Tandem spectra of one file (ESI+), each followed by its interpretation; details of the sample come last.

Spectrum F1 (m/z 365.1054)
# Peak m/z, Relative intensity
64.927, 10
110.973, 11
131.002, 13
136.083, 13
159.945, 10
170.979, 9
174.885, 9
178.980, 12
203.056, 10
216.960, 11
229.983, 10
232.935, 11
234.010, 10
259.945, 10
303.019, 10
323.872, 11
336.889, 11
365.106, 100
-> Tentative composition C12H22NaO11+. A better scan would help confirm this. Retention 1.5 min.

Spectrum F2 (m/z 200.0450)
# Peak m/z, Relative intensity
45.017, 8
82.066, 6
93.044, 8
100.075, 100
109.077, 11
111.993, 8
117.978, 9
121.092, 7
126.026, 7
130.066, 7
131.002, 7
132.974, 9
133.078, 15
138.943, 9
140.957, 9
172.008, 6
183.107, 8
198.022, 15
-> No confident match or formula. Retention 0.6 min.

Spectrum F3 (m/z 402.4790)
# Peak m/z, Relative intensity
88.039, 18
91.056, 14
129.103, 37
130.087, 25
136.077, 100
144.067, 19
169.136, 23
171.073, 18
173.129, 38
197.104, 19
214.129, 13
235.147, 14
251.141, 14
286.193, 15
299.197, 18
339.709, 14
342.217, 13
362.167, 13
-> By mass alone: 88.039 C3H6NO2+. Retention 3.1 min.

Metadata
Organism or sample type: Homo sapiens
MS platform: maXis
Material: breast milk
Method: RPLC positive mode, maXis impact HD
Data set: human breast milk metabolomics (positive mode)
Tags: breast milk, prenatal, drugs
